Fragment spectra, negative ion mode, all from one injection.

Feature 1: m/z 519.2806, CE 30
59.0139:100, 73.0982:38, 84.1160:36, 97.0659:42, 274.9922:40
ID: The ion is C25H43O11-. A better scan would help confirm this. The spectrum may be mixed. Observed at 621 s.
Annotated peaks: 97.0659 = C6H9O- | 59.0139 = C2H3O2-

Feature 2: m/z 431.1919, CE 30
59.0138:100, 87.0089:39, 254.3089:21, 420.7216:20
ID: Tentative composition C20H31O10-. The spectrum may be mixed. Observed at 621 s.
Annotated peaks: 87.0089 = C3H3O3- | 59.0138 = C2H3O2-

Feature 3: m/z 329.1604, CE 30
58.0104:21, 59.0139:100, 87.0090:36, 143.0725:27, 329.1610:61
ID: The ion is C16H25O7-. A better scan would help confirm this. The spectrum may be mixed. Observed at 622 s.
Annotated peaks: 329.1610 = precursor | 87.0090 = C3H3O3- | 59.0139 = C2H3O2-

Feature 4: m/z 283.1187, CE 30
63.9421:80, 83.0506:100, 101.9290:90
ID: The ion is C14H19O6-. A better scan would help confirm this. The spectrum may be mixed. Observed at 622 s.

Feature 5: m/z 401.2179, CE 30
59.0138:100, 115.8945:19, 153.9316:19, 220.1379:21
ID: Tentative composition C20H33O8-. The spectrum may be mixed. Observed at 622 s.
Annotated peaks: 59.0138 = C2H3O2-

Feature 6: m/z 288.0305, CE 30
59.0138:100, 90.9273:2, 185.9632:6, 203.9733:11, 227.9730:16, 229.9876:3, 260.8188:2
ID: Ranked ion formulas (unconfirmed): C11H12Cl2N3O2- (81% of fragment height). The spectrum may be mixed. Observed at 622 s.

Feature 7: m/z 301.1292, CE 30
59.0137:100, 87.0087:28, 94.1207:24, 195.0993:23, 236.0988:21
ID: Tentative composition C14H21O7-. The spectrum may be mixed. Observed at 622 s.
Annotated peaks: 87.0087 = C3H3O3- | 59.0137 = C2H3O2-

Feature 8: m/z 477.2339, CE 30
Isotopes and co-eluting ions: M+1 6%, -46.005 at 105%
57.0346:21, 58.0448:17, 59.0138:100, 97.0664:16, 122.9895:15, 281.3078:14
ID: Tentative composition C22H37O11-. Observed at 622 s.
Annotated peaks: 97.0664 = C6H9O- | 59.0138 = C2H3O2- | 57.0346 = C3H5O-

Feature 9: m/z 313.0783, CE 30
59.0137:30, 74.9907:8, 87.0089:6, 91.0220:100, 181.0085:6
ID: Ranked ion formulas (unconfirmed): C11H21O6S2- (90% of fragment height). The spectrum may be mixed. Observed at 622 s.

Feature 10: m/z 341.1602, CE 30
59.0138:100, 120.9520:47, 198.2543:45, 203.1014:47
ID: Tentative composition C17H25O7-. The spectrum may be mixed. Observed at 622 s.

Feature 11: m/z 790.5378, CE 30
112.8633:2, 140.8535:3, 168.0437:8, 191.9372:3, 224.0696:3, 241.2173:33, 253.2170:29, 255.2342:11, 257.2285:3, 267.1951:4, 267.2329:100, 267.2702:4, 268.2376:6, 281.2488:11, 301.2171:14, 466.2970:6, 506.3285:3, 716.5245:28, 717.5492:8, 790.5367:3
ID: Tentative composition C45H77NO8P-. The spectrum may be mixed. Observed at 622 s.
Annotated peaks: 790.5367 = precursor | 466.2970 = C29H40NO4- | 301.2171 = C20H29O2- | 281.2488 = C18H33O2- | 267.2329 = C17H31O2- | 253.2170 = C16H29O2- | 241.2173 = C15H29O2- | 168.0437 = C4H11NO4P-

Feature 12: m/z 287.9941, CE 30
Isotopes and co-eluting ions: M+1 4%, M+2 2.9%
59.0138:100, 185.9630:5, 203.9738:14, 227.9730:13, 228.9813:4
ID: Ranked ion formulas (unconfirmed): C8H8N3O5P2- (100% of fragment height). If right, neutral C8H9N3O5P2, [M-H]-. Under C8H8N3O5P2-: assigned ions: 227.9730 C6H4N3O3P2-, 203.9738 C4H4N3O3P2-, 59.0138 C2H3O2-. Neutral losses: C2H4O2 to 227.9730. Observed at 623 s.

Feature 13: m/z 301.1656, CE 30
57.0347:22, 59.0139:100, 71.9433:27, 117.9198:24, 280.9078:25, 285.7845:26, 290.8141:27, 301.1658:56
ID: Tentative composition C15H25O6-. The spectrum may be mixed. Observed at 623 s.

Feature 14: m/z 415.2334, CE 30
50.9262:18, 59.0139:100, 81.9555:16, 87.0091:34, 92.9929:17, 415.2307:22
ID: Tentative composition C21H35O8-. The spectrum may be mixed. Observed at 623 s.
Annotated peaks: 415.2307 = precursor | 87.0091 = C3H3O3- | 59.0139 = C2H3O2-

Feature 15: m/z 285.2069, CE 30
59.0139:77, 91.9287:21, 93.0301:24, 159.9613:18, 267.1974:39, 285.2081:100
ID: Likely formula C16H30O4 ([M-H]-, ion C16H29O4-). The spectrum may be mixed. Observed at 624 s.
Annotated peaks: 285.2081 = precursor | 267.1974 = C16H27O3- | 59.0139 = C2H3O2-

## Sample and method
Sample origin: Caenorhabditis elegans
MS platform: Thermo Orbitrap ID-X Tribrid
Preparation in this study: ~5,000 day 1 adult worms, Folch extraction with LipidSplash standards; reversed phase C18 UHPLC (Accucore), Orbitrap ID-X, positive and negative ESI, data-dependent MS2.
Sample: material: whole worms (day 1 adults); time: day 1 adult; genotype: wild type; method: negative mode lipidomics, C18; medium: NGM plates with OP50, 51 mM NaCl
Data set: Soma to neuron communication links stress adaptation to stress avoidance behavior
